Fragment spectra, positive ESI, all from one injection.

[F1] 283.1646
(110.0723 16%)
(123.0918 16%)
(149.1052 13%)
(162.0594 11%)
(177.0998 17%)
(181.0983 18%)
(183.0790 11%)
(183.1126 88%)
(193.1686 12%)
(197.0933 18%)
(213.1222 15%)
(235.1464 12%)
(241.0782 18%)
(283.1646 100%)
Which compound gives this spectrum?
Ion formula probably C14H23N2O4+. Retention 0.9 min.
Peak assignments: m/z 123.0918 C7H11N2+; m/z 183.1126 C9H15N2O2+; m/z 213.1222 C10H17N2O3+ loss of C4H6O; m/z 283.1646 C14H23N2O4+ (precursor)

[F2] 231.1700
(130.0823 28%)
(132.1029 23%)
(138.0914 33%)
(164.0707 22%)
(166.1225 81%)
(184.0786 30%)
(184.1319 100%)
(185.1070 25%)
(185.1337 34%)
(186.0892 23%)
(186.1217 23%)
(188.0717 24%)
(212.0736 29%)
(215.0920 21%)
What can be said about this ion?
No annotation. Retention 0.9 min.

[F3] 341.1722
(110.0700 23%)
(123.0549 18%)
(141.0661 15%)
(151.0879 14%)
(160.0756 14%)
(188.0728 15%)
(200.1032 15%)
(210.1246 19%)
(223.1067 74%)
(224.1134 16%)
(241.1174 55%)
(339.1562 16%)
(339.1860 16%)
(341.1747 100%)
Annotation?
Low-mass fragments fit 141.0661 C6H9N2O2+, 123.0549 C6H7N2O+. Retention 0.9 min.

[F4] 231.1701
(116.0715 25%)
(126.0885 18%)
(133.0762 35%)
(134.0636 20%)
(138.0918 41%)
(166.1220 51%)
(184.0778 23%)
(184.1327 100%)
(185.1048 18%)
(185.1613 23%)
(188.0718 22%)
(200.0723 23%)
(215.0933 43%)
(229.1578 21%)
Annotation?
Ion formula probably C11H23N2O3+. Retention 0.9 min.

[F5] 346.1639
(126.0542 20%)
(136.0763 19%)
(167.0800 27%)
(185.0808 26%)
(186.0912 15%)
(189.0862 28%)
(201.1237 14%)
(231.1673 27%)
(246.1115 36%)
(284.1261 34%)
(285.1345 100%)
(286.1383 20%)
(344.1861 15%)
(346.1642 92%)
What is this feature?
Ion formula probably C19H24NO5+. Retention 1.0 min.

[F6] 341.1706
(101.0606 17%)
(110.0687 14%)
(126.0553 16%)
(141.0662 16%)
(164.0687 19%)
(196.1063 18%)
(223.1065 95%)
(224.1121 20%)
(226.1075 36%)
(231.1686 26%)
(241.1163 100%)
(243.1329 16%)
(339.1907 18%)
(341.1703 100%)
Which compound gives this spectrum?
Ion formula probably C16H25N2O6+. This scan alone may not settle the call. Retention 1.0 min.

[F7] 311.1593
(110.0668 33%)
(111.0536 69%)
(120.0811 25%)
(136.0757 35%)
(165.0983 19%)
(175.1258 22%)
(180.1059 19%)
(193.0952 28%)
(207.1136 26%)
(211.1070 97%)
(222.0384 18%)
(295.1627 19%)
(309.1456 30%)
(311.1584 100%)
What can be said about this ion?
Ion formula probably C15H23N2O5+. This scan alone may not settle the call. Retention 1.0 min.

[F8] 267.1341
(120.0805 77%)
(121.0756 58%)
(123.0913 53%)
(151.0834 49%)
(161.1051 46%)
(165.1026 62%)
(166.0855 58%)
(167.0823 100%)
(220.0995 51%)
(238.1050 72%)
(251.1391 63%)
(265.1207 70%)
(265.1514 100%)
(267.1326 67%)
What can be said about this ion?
Ion formula probably C13H19N2O4+. This spectrum alone may not be enough to confirm it. Retention 1.0 min.

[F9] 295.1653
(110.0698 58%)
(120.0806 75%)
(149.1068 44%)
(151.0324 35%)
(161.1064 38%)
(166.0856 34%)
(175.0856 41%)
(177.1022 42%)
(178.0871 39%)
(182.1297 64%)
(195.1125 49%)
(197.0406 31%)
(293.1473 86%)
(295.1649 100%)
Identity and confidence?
Ion formula probably C15H23N2O4+. This scan alone may not settle the call. Retention 1.0 min.

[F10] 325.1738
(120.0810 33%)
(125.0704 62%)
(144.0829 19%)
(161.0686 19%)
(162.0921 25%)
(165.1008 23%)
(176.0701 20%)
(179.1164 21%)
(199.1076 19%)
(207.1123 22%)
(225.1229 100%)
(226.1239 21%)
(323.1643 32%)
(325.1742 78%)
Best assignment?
Ion formula probably C16H25N2O5+. This scan alone may not settle the call. Retention 1.0 min.

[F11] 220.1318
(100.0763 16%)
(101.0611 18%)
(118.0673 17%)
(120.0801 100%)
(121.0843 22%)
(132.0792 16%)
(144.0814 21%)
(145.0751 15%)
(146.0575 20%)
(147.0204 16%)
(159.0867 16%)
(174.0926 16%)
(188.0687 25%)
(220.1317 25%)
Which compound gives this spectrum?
Ion formula probably C13H18NO2+. This scan alone may not settle the call. Some main peaks are unassigned, so the spectrum may be mixed. Retention 1.0 min.

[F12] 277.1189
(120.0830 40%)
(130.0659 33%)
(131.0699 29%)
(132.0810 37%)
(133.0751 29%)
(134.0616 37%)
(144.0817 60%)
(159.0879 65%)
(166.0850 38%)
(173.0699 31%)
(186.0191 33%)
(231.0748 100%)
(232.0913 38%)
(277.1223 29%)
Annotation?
Ion formula probably C14H17N2O4+. This scan alone may not settle the call. Retention 1.0 min.

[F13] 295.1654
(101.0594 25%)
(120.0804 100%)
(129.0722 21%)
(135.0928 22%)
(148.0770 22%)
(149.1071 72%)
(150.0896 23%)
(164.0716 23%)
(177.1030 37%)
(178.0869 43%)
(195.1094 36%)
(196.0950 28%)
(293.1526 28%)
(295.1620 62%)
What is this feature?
Losses from the precursor: C6H10O4 to 149.1071. Low-mass fragments fit 149.1071 C9H13N2+, 120.0804 C8H10N+, 101.0594 C5H9O2+. Commonly read as 120.0804 (phenylalanine immonium), though other structures fit. Retention 1.0 min.

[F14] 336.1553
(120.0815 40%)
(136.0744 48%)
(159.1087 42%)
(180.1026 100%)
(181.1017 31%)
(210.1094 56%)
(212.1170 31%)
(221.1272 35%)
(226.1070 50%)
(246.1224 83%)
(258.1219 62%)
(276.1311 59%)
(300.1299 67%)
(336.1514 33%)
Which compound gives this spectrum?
Ion formula probably C16H22N3O5+. This scan alone may not settle the call. Retention 1.0 min.

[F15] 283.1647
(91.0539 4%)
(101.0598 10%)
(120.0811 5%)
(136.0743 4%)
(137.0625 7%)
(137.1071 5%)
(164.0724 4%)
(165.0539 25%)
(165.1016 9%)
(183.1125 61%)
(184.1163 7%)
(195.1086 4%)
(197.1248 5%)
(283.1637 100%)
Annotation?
Ion C14H23N2O4+, likely [M+H]+ of C14H22N2O4; structure open. Retention 1.1 min.
Peak assignments: m/z 91.0539 C7H7+; m/z 101.0598 C5H9O2+; m/z 120.0811 C8H10N+; m/z 137.1071 C8H13N2+; m/z 165.0539 C9H9O3+; m/z 165.1016 C9H13N2O+; m/z 183.1125 C9H15N2O2+; m/z 283.1637 C14H23N2O4+ (precursor)

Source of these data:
Organism or sample type: Homo sapiens
Instrument: maXis
Run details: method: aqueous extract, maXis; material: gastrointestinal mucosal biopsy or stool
Study: Human dataset
